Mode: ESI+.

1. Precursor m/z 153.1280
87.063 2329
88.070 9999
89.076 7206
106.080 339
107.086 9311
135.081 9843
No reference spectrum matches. Formula: undetermined. Losses from the precursor: C2H6O to 107.086. RT 116 s.

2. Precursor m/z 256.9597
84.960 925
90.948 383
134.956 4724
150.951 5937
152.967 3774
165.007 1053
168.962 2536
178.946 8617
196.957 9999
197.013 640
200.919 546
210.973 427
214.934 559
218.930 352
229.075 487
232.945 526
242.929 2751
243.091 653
Reads as inorganic or metal-containing ion. Estimated probability 0.80. RT 102 s.

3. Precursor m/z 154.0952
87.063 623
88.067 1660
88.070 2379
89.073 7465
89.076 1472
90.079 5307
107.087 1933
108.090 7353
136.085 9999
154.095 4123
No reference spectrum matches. Formula: undetermined. Losses from the precursor: H2O to 136.085, CH2O2 to 108.090, CH2O2 + H2O to 90.079. RT 120 s.

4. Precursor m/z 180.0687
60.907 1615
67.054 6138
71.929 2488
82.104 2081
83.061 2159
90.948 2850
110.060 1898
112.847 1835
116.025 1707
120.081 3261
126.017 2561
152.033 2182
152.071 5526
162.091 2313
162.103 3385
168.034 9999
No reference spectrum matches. Formula: undetermined. RT 134 s.

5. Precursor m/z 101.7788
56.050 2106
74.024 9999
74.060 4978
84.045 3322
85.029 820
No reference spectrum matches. Formula: undetermined. RT 113 s.

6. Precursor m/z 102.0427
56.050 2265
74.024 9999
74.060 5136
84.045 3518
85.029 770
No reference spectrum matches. Formula: undetermined. Small ions: 74.024 C2H4NO2+, 56.050 C3H6N+. RT 111 s.

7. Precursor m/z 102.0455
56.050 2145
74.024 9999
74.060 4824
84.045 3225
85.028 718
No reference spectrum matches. Formula: undetermined. RT 114 s.

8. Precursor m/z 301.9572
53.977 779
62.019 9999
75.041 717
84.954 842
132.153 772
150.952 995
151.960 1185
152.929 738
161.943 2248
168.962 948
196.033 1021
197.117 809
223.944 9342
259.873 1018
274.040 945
Reads as inorganic or metal-containing ion. Estimated probability 0.80. RT 22 s.

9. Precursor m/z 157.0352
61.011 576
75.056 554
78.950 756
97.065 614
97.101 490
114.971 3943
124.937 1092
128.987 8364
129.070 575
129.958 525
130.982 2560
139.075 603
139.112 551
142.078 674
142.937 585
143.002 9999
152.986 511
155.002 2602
Best ion formula, uncertain: C4H13O2S2+. Another ion of the same compound would help confirm this. RT 50 s.

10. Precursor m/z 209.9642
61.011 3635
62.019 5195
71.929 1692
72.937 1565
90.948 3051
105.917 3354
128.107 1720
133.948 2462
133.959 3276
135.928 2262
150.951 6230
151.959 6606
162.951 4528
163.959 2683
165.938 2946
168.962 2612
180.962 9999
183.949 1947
Reads as inorganic or metal-containing ion. Estimated probability 0.80. RT 95 s.

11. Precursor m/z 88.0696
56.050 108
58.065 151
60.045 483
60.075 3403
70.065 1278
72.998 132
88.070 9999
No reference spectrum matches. Formula: undetermined. Losses from the precursor: CO to 60.075. RT 136 s.

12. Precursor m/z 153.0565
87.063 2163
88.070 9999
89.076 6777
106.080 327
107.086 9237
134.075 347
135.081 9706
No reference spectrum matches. Formula: undetermined. RT 116 s.

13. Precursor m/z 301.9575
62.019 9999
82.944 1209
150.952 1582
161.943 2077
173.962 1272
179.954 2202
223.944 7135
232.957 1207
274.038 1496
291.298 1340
Reads as inorganic or metal-containing ion. Estimated probability 0.80. RT 90 s.

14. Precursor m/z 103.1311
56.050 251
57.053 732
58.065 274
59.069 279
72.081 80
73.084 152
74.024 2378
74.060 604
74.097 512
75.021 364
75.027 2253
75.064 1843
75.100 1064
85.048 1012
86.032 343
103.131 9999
Composition C6H16N+; not identified further. The selected precursor is its M+1 isotope peak. RT 124 s.

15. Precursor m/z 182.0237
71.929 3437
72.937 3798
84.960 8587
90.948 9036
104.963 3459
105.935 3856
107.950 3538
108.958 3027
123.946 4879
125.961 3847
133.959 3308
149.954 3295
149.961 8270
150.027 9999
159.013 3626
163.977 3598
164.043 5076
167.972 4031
Probably not a sample metabolite as such: iron adduct ion, FeC4H14O4+. Estimated probability 0.90. RT 94 s.

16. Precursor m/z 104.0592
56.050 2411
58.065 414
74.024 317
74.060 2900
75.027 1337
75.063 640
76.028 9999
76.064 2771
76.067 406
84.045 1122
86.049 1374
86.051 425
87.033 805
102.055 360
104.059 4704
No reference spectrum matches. Formula: undetermined. Losses from the precursor: H2O to 86.049, CO to 76.064, C2H4 to 76.028. Small ions: 74.060 C3H8NO+, 56.050 C3H6N+. RT 117 s.

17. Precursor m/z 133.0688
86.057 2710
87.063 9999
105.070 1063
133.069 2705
Best ion formula, uncertain: C5H10NO3+. The selected precursor is its M+1 isotope peak. RT 119 s.

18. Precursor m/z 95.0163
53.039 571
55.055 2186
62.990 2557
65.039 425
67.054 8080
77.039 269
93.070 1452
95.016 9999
Ion C2H7O2S+, likely [M+H]+ of C2H6O2S; structure open. RT 78 s.

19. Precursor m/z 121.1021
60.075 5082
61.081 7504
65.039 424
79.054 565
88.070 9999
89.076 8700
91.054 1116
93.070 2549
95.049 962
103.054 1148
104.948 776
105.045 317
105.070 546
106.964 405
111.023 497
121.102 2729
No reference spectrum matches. Formula: undetermined. Losses from the precursor: C2H4 to 93.070, CH4O to 89.076, C2H4O2 to 61.081. Small ions: 105.070 C8H9+, 93.070 C7H9+, 91.054 C7H7+, 79.054 C6H7+. RT 132 s.

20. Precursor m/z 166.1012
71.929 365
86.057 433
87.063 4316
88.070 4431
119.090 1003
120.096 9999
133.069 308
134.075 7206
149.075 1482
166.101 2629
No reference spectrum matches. Formula: undetermined. Losses from the precursor: NH3 to 149.075, CH4O to 134.075, CH2O2 to 120.096. RT 129 s.

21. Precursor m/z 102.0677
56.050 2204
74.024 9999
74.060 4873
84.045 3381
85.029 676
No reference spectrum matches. Formula: undetermined. Small ions: 74.060 C3H8NO+, 56.050 C3H6N+. RT 114 s.

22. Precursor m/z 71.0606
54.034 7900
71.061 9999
Tentatively Aminopropionitrile, N#CCCN or a related isomer (C3H6N2, [M+H]+). Estimated probability 0.51. RT 128 s.
Possible structures for C3H6N2 [M+H]+ (probability): Aminopropionitrile, N#CCCN, p=0.47; something else, p=0.53
Annotated peaks: 54.034 C3H4N+ loss of NH3; 71.061 precursor

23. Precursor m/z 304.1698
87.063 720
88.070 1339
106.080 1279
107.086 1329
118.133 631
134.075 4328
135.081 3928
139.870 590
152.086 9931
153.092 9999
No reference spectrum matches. Candidate ion formulas, none certain: C13H26N3O3S+, score 0.10. Small ions: 153.092 C9H13O2+. RT 118 s.

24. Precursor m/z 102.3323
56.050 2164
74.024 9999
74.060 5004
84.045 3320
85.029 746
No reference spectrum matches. Formula: undetermined. RT 112 s.

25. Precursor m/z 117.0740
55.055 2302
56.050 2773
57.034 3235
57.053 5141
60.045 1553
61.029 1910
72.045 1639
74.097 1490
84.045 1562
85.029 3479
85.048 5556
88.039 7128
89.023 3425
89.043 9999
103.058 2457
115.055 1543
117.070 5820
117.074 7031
Composition C5H10NO2+; not identified further. The selected precursor is its M+1 isotope peak. RT 117 s.

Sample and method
Acquired on: Q Exactive HF
Method: LC-HRMS Q Exactive HF, positive mode
Material: river surface water
Setting: river, Luxembourg monitoring
Extract: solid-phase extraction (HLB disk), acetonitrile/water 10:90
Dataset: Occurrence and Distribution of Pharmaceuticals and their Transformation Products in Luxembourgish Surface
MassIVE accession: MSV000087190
